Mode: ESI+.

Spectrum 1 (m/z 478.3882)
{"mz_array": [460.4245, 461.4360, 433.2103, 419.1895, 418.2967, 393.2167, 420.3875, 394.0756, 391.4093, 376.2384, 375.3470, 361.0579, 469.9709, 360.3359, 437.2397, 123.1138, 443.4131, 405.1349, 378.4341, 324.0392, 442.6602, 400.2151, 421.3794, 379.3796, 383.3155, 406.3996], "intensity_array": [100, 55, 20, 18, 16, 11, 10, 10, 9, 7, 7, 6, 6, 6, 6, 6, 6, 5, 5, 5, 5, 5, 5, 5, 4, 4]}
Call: Ion formula probably C29H52NO4+. A better scan would help confirm this. Some main peaks are unassigned, so the spectrum may be mixed. tR 82.1 min.

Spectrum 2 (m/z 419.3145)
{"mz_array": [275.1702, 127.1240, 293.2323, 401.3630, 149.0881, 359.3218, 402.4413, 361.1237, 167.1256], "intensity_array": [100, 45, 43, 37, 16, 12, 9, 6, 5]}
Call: Ion formula probably C26H43O4+. A better scan would help confirm this. Some main peaks are unassigned, so the spectrum may be mixed. tR 82.3 min.

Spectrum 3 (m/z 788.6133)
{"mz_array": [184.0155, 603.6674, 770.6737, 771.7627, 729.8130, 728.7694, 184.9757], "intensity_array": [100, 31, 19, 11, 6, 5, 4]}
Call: A weak lead: PC 36:1, C44H86NO8P, [M+H]+. tR 82.5 min.
Annotated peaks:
  184.0155 = C7H7NO3P+

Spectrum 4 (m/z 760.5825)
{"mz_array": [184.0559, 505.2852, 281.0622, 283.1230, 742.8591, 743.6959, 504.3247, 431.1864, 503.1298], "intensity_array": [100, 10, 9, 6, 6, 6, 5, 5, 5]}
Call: Ion formula probably C42H83NO8P+. A better scan would help confirm this. tR 81.8 min.

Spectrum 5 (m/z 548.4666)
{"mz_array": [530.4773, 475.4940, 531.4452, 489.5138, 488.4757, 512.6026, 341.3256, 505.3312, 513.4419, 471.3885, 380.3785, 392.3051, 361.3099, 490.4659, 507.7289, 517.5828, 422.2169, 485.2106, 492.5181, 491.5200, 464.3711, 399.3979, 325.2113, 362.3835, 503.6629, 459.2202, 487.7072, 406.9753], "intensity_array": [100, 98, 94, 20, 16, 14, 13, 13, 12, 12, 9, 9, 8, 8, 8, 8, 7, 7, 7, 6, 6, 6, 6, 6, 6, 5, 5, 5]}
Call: Ion formula probably C34H62NO4+. tR 81.6 min.

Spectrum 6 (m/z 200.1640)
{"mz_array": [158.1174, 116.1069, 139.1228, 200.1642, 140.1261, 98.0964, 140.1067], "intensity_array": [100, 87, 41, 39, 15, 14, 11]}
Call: C11H22NO2+; most likely C11H21NO2 as [M+H]+. No structure assigned. tR 81.7 min.
Annotated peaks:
  200.1642 = C11H22NO2+ precursor
  158.1174 = C8H16NO2+ (loss of C3H6)
  140.1067 = C8H14NO+ (loss of C3H8O)
  116.1069 = C6H14NO+ (loss of C5H8O)
  98.0964 = C6H12N+

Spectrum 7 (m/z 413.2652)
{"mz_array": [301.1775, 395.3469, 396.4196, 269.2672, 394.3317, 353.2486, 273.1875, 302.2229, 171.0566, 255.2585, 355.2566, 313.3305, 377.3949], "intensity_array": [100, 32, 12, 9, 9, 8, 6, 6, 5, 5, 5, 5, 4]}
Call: Ion formula probably C24H38NaO4+. tR 81.9 min.
Annotated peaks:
  353.2486 = C24H33O2+ (loss of H5NaO2)

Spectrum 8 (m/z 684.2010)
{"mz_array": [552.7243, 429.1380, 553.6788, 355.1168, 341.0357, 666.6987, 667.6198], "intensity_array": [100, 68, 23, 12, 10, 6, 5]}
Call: Reads as siloxane background ion. A better scan would help confirm this. tR 82.0 min.

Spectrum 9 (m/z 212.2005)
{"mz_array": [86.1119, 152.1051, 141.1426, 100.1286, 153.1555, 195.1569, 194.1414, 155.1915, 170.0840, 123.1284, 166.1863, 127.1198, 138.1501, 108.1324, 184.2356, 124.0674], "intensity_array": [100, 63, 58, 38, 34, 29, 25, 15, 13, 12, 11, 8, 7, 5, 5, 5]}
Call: Ion formula probably C13H26NO+. Some main peaks are unassigned, so the spectrum may be mixed. tR 82.0 min.

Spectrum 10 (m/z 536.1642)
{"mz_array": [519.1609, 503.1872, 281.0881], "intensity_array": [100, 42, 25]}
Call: Reads as siloxane background ion. A better scan would help confirm this. tR 82.1 min.

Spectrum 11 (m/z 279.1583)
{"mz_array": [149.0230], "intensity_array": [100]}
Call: Tentatively Dibutyl phthalate, CCCCOC(=O)c1ccccc1C(=O)OCCCC or a related isomer (C16H22O4, [M+H]+). Class: Benzene and substituted derivatives. tR 81.6 min.
Annotated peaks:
  149.0230 = C8H5O3+
Possible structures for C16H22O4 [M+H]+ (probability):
  Dibutyl phthalate, CCCCOC(=O)c1ccccc1C(=O)OCCCC: 0.52
  Diisobutyl phthalate, CC(C)COC(=O)c1ccccc1C(=O)OCC(C)C: 0.07
  MEHP, CCCCC(CC)COC(=O)c1ccccc1C(=O)O: 0.05
  not listed: 0.36

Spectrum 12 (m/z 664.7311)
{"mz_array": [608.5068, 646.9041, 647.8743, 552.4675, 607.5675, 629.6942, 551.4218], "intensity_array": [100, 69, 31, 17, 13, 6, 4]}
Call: Reads as inorganic or metal-containing ion. tR 81.7 min.

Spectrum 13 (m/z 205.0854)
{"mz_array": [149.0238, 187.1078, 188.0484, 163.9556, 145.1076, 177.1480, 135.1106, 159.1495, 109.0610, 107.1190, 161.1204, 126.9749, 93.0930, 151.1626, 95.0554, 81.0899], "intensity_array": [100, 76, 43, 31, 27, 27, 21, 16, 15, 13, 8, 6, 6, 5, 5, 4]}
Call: Ion formula C12H13O3+; adduct and structure open. Some main peaks are unassigned, so the spectrum may be mixed. tR 81.7 min.

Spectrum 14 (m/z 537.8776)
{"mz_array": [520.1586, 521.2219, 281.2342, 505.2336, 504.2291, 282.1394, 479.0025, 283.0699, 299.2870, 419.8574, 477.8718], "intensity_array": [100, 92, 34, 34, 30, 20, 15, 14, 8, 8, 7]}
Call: Reads as inorganic or metal-containing ion. A better scan would help confirm this. tR 81.8 min.

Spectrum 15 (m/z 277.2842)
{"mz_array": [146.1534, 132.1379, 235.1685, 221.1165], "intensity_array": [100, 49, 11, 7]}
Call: Fragments with one fitting formula: 146.1534 C8H20NO+, 132.1379 C7H18NO+. tR 82.2 min.

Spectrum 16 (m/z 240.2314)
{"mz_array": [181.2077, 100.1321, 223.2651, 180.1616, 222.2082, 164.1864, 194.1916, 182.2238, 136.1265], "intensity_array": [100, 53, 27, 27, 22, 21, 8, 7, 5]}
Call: Ion formula probably C15H30NO+. A better scan would help confirm this. Some main peaks are unassigned, so the spectrum may be mixed. tR 82.5 min.

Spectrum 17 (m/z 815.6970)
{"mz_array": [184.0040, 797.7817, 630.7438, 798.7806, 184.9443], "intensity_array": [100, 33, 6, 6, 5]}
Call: Ion formula probably C47H96N2O6P+. tR 82.2 min.

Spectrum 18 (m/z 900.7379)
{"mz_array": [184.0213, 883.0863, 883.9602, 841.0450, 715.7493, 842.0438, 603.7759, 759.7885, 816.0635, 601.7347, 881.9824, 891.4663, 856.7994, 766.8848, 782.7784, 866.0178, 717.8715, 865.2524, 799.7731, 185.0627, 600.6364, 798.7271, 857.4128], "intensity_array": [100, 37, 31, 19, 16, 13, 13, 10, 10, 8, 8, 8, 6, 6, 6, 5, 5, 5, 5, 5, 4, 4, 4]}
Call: Ion formula probably C52H103NO8P+. A better scan would help confirm this. tR 82.4 min.

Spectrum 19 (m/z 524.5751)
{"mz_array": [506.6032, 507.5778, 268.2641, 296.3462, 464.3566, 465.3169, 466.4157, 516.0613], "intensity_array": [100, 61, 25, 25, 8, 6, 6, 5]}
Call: Reads as inorganic or metal-containing ion. tR 82.1 min.

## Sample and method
Source: Homo sapiens
Mass spectrometer: LTQ Orbitrap Velos
Preparation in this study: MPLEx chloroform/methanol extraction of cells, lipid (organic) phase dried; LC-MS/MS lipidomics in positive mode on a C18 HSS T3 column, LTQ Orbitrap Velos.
Material: primary lung fibroblasts
Treatment: mock infection (control)
Method: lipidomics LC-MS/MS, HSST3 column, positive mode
Time: 48 h
Project: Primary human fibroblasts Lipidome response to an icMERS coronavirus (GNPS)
